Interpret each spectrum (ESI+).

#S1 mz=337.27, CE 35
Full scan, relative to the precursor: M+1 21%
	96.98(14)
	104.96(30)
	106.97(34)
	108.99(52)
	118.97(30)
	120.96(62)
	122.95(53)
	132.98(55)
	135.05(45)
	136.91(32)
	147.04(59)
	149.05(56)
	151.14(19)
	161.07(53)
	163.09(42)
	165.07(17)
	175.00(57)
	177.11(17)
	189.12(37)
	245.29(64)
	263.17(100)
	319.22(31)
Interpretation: Best ion formula, uncertain: C21H37O3+. This spectrum alone may not be enough to confirm it. tR 78.5 min.

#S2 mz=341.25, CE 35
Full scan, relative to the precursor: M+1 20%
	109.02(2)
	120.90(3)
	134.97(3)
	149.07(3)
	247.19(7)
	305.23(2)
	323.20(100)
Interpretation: Best ion formula, uncertain: C23H33O2+. This spectrum alone may not be enough to confirm it. tR 77.0 min.

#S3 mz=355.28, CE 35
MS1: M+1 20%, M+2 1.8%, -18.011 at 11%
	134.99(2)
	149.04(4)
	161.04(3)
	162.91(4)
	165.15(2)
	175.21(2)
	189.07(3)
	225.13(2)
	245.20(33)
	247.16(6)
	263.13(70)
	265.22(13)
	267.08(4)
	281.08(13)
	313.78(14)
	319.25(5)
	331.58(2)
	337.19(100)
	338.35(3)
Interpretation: Best ion formula, uncertain: C21H39O4+. This spectrum alone may not be enough to confirm it. tR 77.7 min.

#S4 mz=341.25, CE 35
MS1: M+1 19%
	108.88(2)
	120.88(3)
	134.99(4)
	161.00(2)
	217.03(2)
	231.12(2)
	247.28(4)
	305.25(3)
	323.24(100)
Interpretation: Best ion formula, uncertain: C23H33O2+. This spectrum alone may not be enough to confirm it. tR 78.0 min.

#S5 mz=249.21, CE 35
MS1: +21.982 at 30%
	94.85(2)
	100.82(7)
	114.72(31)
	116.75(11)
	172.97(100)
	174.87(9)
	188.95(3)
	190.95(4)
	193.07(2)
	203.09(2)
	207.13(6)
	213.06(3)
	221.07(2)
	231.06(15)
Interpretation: Best ion formula, uncertain: C13H29O4+. This spectrum alone may not be enough to confirm it. tR 77.4 min.

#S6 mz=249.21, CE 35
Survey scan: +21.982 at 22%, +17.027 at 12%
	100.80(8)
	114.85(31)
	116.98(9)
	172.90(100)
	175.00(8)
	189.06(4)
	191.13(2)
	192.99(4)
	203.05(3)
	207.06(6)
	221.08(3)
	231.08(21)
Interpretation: Best ion formula, uncertain: C13H29O4+. This spectrum alone may not be enough to confirm it. tR 78.2 min.

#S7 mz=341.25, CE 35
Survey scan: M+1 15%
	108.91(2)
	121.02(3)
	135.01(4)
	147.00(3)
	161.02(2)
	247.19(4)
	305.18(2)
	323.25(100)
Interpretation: Best ion formula, uncertain: C23H33O2+. This spectrum alone may not be enough to confirm it. tR 77.1 min.

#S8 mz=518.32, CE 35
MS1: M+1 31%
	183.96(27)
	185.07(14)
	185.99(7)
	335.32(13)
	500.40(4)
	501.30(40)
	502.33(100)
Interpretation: Best ion formula, uncertain: C26H49NO7P+. This spectrum alone may not be enough to confirm it. tR 77.9 min.

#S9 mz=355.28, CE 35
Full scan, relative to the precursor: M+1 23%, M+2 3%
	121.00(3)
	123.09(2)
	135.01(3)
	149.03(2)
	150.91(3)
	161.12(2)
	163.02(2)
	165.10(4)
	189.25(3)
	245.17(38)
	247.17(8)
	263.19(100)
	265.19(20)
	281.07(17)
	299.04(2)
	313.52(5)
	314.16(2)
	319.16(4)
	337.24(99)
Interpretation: Best ion formula, uncertain: C21H39O4+. This spectrum alone may not be enough to confirm it. tR 77.7 min.

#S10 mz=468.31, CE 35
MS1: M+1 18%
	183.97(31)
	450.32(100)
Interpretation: Best ion formula, uncertain: C22H47NO7P+. This spectrum alone may not be enough to confirm it. tR 77.1 min.

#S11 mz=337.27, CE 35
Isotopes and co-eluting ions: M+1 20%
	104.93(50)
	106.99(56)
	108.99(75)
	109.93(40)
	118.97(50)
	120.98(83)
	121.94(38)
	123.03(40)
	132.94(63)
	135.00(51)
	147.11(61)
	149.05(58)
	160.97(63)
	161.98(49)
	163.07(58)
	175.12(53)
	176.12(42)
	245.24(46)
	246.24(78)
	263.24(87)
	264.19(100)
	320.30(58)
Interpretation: Best ion formula, uncertain: C21H37O3+. This spectrum alone may not be enough to confirm it. tR 78.7 min.

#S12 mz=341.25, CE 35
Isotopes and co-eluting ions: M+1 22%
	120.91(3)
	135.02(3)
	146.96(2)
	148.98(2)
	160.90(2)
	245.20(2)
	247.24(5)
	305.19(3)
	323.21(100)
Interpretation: Best ion formula, uncertain: C23H33O2+. This spectrum alone may not be enough to confirm it. tR 77.3 min.

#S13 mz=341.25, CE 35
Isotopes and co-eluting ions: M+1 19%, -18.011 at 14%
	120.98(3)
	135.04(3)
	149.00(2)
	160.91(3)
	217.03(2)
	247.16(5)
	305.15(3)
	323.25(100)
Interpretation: Best ion formula, uncertain: C23H33O2+. This spectrum alone may not be enough to confirm it. tR 78.0 min.

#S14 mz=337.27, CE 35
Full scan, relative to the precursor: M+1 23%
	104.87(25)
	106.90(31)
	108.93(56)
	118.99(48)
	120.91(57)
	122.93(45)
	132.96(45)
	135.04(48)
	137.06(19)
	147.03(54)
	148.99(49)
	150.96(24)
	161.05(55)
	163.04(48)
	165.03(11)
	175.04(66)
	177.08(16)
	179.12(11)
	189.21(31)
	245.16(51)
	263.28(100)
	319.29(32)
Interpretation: Best ion formula, uncertain: C21H37O3+. This spectrum alone may not be enough to confirm it. tR 78.5 min.

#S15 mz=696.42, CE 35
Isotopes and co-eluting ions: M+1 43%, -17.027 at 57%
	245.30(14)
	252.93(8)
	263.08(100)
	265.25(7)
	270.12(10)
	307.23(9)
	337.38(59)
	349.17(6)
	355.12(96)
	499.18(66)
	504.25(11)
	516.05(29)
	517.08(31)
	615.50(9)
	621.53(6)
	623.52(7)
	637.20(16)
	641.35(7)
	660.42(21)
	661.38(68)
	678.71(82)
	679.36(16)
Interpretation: Best ion formula, uncertain: C37H59N3NaO8+. This spectrum alone may not be enough to confirm it. Confidence 0.59. tR 77.5 min.
Candidates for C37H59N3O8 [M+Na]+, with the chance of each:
- Fusaristatin B, C=C1NC(=O)C(C)C(CCC(C)C(=O)C=CC(C)=CCCC(C)CCCCCC)OC(=O)C(CCCC(=O)O)NC(=O)C(C)CNC1=O, p=26%
- something else, p=74%

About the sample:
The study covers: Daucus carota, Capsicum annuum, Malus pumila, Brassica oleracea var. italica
Acquired on: LTQ-FT (Thermo Fisher Scientific)
Sample: tissue: root; organism: Daucus carota; isolate: KDRI2022_SE62_KP003
Dataset: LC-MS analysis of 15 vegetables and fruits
